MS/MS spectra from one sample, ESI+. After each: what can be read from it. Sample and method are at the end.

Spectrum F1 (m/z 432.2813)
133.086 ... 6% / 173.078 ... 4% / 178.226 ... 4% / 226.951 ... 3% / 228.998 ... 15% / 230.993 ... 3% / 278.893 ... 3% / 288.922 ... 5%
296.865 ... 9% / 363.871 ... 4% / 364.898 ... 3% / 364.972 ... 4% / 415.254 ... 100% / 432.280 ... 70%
Likely Nonaethylene glycol, OCCOCCOCCOCCOCCOCCOCCOCCOCCO (C18H38O10, [M+NH4]+). Likely class: Organooxygen compounds. This scan alone may not settle the call. Confidence 0.71. Collision energy 10.
Annotated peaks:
  133.086: C6H13O3+ (*CCOCCOCCO)
  415.254: C18H39O10+ loss of NH3
  432.280: precursor
Chance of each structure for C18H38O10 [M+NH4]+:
  0.71 Nonaethylene glycol, OCCOCCOCCOCCOCCOCCOCCOCCOCCO
  0.29 not listed

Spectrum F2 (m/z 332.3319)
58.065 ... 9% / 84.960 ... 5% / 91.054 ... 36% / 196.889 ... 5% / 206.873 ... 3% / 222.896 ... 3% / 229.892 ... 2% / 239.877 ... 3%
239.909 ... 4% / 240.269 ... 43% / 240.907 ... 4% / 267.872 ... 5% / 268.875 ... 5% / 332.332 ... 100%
Composition C23H42N+; not identified further. This scan alone may not settle the call. Confidence 0.96. Collision energy 30.
Annotated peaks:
  58.065: C3H8N+
  91.054: C7H7+
  240.269: C16H34N+ loss of C7H8
  332.332: precursor

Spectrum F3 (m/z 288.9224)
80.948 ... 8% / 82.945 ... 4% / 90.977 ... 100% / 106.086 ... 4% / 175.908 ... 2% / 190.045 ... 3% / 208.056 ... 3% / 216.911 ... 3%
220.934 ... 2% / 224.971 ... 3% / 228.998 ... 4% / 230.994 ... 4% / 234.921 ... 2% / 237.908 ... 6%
Reads as inorganic or metal-containing ion. Confidence 0.80. Collision energy 30.

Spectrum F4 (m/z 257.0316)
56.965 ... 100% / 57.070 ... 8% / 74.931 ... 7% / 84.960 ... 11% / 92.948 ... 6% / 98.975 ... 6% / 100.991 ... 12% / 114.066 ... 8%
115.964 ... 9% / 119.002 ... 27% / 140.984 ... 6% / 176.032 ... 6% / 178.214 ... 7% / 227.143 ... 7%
Reads as inorganic or metal-containing ion. This scan alone may not settle the call. Confidence 0.78. Collision energy 60.

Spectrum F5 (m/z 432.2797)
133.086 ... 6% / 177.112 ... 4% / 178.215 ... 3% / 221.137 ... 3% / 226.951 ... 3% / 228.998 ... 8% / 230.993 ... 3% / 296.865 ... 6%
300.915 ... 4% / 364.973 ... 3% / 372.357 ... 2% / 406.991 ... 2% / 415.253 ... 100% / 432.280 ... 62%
Likely Nonaethylene glycol, OCCOCCOCCOCCOCCOCCOCCOCCOCCO (C18H38O10, [M+NH4]+). This scan alone may not settle the call. Confidence 0.71. Collision energy 10.
Annotated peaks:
  133.086: C6H13O3+ (*CCOCCOCCO)
  415.253: C18H39O10+ loss of NH3
  432.280: precursor
Chance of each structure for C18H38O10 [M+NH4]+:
  0.71 Nonaethylene glycol, OCCOCCOCCOCCOCCOCCOCCOCCOCCO
  0.29 not listed

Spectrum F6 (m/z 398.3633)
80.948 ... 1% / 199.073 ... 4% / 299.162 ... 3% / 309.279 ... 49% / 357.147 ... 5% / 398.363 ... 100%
Ion C24H48NO3+, likely [M]+ of C24H48NO3; structure open. Confidence 0.71. Collision energy 20.
Annotated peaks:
  309.279: C20H37O2+ loss of C4H11NO
  398.363: precursor
Chance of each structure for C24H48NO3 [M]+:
  0.21 CCCCCCCCC=CCCCCCCCC(=O)OCC[N+](C)(C)CCO
  0.79 not listed

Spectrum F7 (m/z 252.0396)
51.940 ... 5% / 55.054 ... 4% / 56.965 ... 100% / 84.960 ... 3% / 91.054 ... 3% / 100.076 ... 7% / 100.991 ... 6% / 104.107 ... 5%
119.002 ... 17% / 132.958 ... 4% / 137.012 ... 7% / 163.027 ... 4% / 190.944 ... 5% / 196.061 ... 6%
Reads as inorganic or metal-containing ion. This scan alone may not settle the call. Confidence 0.78. Collision energy 60.

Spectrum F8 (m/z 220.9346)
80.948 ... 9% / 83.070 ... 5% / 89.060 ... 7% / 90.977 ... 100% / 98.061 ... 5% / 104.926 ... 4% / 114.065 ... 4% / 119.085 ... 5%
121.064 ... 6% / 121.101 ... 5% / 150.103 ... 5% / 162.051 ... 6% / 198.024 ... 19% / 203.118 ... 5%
Reads as inorganic or metal-containing ion. This scan alone may not settle the call. Confidence 0.78. Collision energy 30.

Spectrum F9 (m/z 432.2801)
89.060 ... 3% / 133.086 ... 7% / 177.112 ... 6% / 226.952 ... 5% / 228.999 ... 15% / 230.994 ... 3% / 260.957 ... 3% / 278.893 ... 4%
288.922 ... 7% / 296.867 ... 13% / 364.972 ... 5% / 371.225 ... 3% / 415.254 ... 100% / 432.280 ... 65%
Likely Nonaethylene glycol, OCCOCCOCCOCCOCCOCCOCCOCCOCCO (C18H38O10, [M+NH4]+). This scan alone may not settle the call. Confidence 0.71. Collision energy 10.
Annotated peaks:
  133.086: C6H13O3+ (*CCOCCOCCO)
  177.112: C8H17O4+ (*CCOCCOCCOCCO)
  415.254: C18H39O10+ loss of NH3
  432.280: precursor
Chance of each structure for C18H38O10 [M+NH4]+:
  0.71 Nonaethylene glycol, OCCOCCOCCOCCOCCOCCOCCOCCOCCO
  0.29 not listed

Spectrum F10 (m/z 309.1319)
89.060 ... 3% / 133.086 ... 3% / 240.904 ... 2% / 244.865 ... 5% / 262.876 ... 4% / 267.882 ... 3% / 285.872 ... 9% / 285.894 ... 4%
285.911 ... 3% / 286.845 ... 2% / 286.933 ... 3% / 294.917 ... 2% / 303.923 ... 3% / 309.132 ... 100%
Small ions: 133.086 C6H13O3+, 89.060 C4H9O2+. Collision energy 10.

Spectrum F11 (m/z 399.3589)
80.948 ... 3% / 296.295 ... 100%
Ion C23H47N2O3+, likely [M+H]+ of C23H46N2O3; structure open. Confidence 0.80. Collision energy 30.
Annotated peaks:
  296.295: C19H38NO+ loss of C4H9NO2
Chance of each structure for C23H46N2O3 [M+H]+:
  0.47 pendecamaine, CCCCCCCCCCCCCCCC(=O)NCCC[N+](C)(C)CC(=O)[O-]
  0.53 not listed

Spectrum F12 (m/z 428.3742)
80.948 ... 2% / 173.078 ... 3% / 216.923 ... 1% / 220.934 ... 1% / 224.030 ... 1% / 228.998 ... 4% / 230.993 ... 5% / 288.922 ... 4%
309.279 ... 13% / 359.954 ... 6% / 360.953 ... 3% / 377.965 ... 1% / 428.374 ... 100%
Ion C25H50NO4+, likely [M]+ of C25H50NO4; structure open. Collision energy 15.

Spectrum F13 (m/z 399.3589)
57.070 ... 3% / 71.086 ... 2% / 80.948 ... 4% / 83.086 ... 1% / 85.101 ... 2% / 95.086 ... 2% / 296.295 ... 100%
[M+H]+ of C23H46N2O3; probably pendecamaine, CCCCCCCCCCCCCCCC(=O)NCCC[N+](C)(C)CC(=O)[O-] or a near isomer. Likely class: Carboxylic acids and derivatives. Confidence 0.78. Collision energy 40.
Annotated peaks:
  296.295: C19H38NO+ loss of C4H9NO2
Chance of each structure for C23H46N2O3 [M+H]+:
  0.78 pendecamaine, CCCCCCCCCCCCCCCC(=O)NCCC[N+](C)(C)CC(=O)[O-]
  0.22 not listed

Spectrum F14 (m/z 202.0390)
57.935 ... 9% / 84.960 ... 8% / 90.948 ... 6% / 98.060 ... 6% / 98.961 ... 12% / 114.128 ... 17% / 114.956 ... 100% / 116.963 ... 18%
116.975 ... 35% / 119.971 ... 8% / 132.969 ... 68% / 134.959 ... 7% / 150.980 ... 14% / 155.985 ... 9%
Reads as inorganic or metal-containing ion. Confidence 0.80. Collision energy 30.

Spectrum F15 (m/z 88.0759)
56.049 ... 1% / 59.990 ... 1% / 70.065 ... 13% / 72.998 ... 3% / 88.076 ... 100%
Ion C4H10NO+, likely [M+H]+ of C4H9NO; structure open. This scan alone may not settle the call. Confidence 0.89. Collision energy 20.
Annotated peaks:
  56.049: C3H6N+ loss of CH4O
  70.065: C4H8N+ loss of H2O
  88.076: precursor
Chance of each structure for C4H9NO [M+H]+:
  0.12 3-iminobutan-2-ol, CC(=N)C(C)O
  0.07 4-iminobutan-2-ol, CC(O)CC=N
  0.05 4-iminobutan-1-ol, N=CCCCO
  0.76 not listed

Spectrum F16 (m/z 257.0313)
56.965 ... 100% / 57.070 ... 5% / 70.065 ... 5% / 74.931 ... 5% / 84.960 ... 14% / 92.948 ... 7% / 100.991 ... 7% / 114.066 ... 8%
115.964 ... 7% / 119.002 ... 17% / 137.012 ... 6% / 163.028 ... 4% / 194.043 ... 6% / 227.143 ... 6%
Reads as inorganic or metal-containing ion. This scan alone may not settle the call. Confidence 0.78. Collision energy 60.

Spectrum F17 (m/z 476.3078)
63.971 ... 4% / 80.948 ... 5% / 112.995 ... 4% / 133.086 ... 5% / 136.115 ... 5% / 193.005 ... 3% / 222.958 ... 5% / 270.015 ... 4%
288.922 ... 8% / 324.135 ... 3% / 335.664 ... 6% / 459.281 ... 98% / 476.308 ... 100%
Precursor loses NH3 to 459.281. Small ions: 133.086 C6H13O3+. Collision energy 10.

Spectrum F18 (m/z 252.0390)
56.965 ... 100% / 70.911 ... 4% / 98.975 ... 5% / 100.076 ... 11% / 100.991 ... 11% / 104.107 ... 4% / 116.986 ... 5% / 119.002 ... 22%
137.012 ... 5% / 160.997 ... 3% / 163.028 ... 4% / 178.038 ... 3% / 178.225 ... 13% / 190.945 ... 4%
Reads as inorganic or metal-containing ion. This scan alone may not settle the call. Confidence 0.78. Collision energy 60.

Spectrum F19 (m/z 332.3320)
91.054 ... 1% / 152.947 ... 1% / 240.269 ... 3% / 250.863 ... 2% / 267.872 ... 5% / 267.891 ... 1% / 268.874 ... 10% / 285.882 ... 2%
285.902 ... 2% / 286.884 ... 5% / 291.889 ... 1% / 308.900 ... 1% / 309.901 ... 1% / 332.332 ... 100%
Composition C23H42N+; not identified further. This scan alone may not settle the call. Collision energy 20.

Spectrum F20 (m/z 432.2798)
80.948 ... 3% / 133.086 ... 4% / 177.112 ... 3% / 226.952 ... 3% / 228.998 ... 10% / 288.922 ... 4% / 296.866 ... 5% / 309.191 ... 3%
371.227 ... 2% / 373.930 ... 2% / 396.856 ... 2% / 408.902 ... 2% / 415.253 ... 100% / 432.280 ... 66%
Likely Nonaethylene glycol, OCCOCCOCCOCCOCCOCCOCCOCCOCCO (C18H38O10, [M+NH4]+). This scan alone may not settle the call. Confidence 0.71. Collision energy 10.
Annotated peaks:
  415.253: C18H39O10+ loss of NH3
  432.280: precursor
Chance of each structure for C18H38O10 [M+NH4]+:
  0.71 Nonaethylene glycol, OCCOCCOCCOCCOCCOCCOCCOCCOCCO
  0.29 not listed

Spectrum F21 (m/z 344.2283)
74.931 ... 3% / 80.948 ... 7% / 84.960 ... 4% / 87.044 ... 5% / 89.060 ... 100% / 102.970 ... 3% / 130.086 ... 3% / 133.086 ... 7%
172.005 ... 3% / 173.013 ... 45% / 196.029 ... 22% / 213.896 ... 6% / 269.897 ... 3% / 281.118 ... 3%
[M+NH4]+ of C14H30O8; best candidate, uncertain: heptaethylene glycol, OCCOCCOCCOCCOCCOCCOCCO. Likely class: Organooxygen compounds. Confidence 0.70. Collision energy 50.
Annotated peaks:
  87.044: C4H7O2+
  89.060: C4H9O2+
  133.086: C6H13O3+
Chance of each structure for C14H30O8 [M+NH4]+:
  0.70 heptaethylene glycol, OCCOCCOCCOCCOCCOCCOCCO
  0.30 not listed

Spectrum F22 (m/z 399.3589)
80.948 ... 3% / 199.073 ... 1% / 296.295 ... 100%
Ion C23H47N2O3+, likely [M+H]+ of C23H46N2O3; structure open. Confidence 0.80. Collision energy 25.
Annotated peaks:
  296.295: C19H38NO+ loss of C4H9NO2
Chance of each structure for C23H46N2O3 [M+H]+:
  0.47 pendecamaine, CCCCCCCCCCCCCCCC(=O)NCCC[N+](C)(C)CC(=O)[O-]
  0.53 not listed

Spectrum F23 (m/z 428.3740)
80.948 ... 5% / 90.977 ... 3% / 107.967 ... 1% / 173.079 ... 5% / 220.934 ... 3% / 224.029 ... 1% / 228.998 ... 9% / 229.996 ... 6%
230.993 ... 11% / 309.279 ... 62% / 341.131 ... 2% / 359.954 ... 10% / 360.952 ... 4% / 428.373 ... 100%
Ion C25H50NO4+, likely [M]+ of C25H50NO4; structure open. Confidence 0.78. Collision energy 20.
Annotated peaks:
  309.279: C20H37O2+ loss of C5H13NO2
  428.373: precursor

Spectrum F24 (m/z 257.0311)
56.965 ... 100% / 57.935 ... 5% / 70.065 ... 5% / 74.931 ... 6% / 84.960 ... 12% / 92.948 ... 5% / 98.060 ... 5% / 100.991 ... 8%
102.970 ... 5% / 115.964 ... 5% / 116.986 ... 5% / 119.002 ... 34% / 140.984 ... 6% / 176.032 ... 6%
Reads as inorganic or metal-containing ion. This scan alone may not settle the call. Confidence 0.78. Collision energy 60.

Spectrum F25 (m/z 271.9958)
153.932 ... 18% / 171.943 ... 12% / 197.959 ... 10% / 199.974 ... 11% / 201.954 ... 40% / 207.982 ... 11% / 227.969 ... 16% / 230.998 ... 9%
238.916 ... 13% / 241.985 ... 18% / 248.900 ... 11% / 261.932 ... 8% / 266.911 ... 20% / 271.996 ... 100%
Reads as inorganic or metal-containing ion. Confidence 0.80. Collision energy 20.

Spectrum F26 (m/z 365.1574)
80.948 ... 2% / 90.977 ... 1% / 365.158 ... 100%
Best ion formula, uncertain: C14H30KO8+. Another ion of the same compound would help confirm this. Collision energy 20.

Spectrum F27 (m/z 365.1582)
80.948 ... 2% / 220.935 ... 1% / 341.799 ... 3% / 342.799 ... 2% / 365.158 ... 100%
Best ion formula, uncertain: C14H30KO8+. Another ion of the same compound would help confirm this. Collision energy 15.

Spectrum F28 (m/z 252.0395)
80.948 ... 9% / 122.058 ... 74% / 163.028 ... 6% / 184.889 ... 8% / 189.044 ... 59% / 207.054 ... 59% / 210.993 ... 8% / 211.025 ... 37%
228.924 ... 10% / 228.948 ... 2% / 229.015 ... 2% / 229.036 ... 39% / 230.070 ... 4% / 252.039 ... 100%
Reads as inorganic or metal-containing ion. This scan alone may not settle the call. Confidence 0.78. Collision energy 15.

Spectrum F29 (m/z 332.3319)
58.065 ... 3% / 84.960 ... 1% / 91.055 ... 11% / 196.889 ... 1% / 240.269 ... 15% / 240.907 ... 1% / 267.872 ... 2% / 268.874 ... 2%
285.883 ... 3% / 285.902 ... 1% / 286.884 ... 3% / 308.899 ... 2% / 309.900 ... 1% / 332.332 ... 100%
Composition C23H42N+; not identified further. This scan alone may not settle the call. Confidence 0.96. Collision energy 25.
Annotated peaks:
  58.065: C3H8N+
  91.055: C7H7+
  240.269: C16H34N+ loss of C7H8
  332.332: precursor

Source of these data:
Organism listed for the study: Homo sapiens
Project: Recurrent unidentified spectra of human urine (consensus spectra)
